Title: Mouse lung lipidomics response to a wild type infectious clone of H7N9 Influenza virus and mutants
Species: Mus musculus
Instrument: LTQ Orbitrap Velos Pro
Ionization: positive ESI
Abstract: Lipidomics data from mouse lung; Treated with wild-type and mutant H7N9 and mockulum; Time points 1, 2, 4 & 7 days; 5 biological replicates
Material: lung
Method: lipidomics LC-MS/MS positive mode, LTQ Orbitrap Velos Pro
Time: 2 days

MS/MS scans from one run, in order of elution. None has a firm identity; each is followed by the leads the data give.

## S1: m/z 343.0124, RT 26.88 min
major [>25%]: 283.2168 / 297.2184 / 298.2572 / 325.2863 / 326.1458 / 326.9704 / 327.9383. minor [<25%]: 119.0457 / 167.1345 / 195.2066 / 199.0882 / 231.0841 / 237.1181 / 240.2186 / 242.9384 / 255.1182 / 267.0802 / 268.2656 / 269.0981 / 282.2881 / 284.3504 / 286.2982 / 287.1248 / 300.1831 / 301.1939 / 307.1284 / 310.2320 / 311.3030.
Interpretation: Reads as inorganic or metal-containing ion. This scan alone may not settle the call. Confidence 0.78.

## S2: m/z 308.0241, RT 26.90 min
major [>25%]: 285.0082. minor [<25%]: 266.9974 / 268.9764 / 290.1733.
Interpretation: Reads as siloxane background ion. Confidence 0.95.

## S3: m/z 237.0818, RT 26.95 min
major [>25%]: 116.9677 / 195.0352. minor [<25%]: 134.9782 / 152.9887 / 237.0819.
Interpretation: Probably not a sample metabolite as such: calcium adduct ion, CaC8H21O3S+. Confidence 0.93.

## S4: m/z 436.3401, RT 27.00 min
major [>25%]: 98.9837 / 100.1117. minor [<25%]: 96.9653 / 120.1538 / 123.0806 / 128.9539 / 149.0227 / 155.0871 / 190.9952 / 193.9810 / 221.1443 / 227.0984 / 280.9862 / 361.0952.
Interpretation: Fragments with one fitting formula: 123.0806 C8H11O+, 100.1117 C6H14N+.

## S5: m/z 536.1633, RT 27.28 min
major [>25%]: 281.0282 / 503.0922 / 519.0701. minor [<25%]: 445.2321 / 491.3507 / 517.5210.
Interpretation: Reads as siloxane background ion. This scan alone may not settle the call. Confidence 0.93.

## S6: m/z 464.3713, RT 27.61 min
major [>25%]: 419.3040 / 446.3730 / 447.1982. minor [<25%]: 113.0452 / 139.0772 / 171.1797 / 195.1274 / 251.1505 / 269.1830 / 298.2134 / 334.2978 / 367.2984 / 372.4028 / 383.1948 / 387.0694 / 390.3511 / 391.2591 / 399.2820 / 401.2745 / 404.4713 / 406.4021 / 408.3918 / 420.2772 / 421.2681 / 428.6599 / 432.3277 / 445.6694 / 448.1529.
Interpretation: Ion formula probably C28H50NO4+. This scan alone may not settle the call. Some main peaks are unassigned, so the spectrum may be mixed.

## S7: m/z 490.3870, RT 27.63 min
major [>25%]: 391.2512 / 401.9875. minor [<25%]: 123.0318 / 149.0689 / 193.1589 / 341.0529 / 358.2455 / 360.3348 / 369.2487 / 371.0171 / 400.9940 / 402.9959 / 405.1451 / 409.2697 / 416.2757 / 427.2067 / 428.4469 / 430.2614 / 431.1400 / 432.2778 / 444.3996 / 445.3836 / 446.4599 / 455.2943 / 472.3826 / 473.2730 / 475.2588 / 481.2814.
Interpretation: Ion formula probably C30H52NO4+. Some main peaks are unassigned, so the spectrum may be mixed.

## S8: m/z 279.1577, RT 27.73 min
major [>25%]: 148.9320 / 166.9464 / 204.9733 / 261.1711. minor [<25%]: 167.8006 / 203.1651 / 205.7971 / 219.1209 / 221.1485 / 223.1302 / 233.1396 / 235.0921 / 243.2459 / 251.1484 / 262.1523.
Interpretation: The ion is C16H23O4+. This scan alone may not settle the call. Some main peaks are unassigned, so the spectrum may be mixed.

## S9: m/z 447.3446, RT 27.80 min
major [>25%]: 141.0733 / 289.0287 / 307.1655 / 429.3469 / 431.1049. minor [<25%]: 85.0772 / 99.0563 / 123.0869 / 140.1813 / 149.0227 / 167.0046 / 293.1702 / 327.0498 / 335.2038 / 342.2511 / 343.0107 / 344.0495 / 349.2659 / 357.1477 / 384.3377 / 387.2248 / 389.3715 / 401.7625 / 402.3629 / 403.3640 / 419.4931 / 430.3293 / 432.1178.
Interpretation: Ion formula probably C28H47O4+. Some main peaks are unassigned, so the spectrum may be mixed.

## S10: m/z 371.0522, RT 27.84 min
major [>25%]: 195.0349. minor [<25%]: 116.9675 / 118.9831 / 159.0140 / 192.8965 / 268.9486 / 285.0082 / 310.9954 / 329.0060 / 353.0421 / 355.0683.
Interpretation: Reads as metal adduct ion. This scan alone may not settle the call. Confidence 0.76.

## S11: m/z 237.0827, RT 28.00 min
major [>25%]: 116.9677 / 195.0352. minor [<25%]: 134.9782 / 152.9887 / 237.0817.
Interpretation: Probably not a sample metabolite as such: calcium adduct ion, CaC8H21O3S+. Confidence 0.93.

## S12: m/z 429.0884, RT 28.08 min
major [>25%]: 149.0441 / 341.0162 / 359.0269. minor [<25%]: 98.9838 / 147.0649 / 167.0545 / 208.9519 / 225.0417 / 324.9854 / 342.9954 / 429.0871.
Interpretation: Reads as siloxane background ion. Confidence 0.95.

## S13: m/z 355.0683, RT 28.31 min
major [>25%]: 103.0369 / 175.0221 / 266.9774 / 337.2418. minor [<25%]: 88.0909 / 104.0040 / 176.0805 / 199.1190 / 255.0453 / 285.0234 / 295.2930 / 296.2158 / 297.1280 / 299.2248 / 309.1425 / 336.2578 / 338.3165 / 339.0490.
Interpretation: Reads as siloxane background ion. This scan alone may not settle the call. Confidence 0.93.

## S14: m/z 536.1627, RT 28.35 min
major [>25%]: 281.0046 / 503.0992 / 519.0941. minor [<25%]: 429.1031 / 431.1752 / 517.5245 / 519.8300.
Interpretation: Reads as siloxane background ion. This scan alone may not settle the call. Confidence 0.93.

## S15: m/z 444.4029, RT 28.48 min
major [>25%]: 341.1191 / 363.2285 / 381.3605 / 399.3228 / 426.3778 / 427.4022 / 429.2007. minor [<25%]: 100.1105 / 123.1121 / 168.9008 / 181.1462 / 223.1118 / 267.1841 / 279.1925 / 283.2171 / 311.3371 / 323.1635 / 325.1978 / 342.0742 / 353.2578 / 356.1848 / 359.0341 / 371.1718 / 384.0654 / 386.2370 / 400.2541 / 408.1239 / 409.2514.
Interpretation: Ion formula probably C26H54NO4+. Some main peaks are unassigned, so the spectrum may be mixed.

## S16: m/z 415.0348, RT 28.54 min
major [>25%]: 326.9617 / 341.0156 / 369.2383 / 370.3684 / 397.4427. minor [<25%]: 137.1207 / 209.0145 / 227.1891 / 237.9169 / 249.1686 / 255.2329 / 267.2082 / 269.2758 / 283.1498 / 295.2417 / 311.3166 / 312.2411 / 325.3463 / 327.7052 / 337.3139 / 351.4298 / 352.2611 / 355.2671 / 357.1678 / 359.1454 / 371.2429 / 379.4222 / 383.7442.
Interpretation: Reads as inorganic or metal-containing ion. This scan alone may not settle the call. Confidence 0.78.

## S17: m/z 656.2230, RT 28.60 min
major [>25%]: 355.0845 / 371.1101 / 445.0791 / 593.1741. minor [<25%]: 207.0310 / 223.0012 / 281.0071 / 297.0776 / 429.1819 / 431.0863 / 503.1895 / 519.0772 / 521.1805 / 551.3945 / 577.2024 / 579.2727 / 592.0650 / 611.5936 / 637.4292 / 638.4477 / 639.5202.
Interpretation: Reads as siloxane background ion. This scan alone may not settle the call. Confidence 0.92.

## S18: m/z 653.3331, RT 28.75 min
major [>25%]: 117.0096 / 245.0925 [C11H18O4P+] / 353.1863 [C19H30O4P+] / 383.1966 [C20H32O5P+] / 391.1054 [C16H25O7P2+] / 447.1679 [C20H33O7P2+] / 653.3333 [precursor]. minor [<25%]: 147.0200 [C5H8O3P+] / 147.1166 / 159.0196 [C6H8O3P+] / 165.0305 [C5H10O4P+] / 184.0725 / 189.0303 [C7H10O4P+] / 211.0511 [C10H12O3P+] / 215.0816 / 241.0612 [C11H14O4P+] / 255.0764 / 259.0116 [C6H13O7P2+] / 267.1136 / 297.1238 [C15H22O4P+] / 301.1566 / 323.1757 [C18H28O3P+] / 335.0432 [C12H17O7P2+] / 361.0951 [C15H23O6P2+] / 369.1813 [C19H30O5P+] / 401.2070 / 417.1577 [C19H31O6P2+] / 597.2707.
Interpretation: Ion formula probably C34H55O8P2+. Confidence 0.57.

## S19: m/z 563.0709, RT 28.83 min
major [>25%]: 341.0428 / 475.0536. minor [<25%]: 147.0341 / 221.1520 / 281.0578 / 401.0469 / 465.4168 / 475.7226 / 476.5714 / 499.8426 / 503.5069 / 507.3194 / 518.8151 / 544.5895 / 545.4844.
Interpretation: Reads as siloxane background ion. This scan alone may not settle the call. Confidence 0.93.
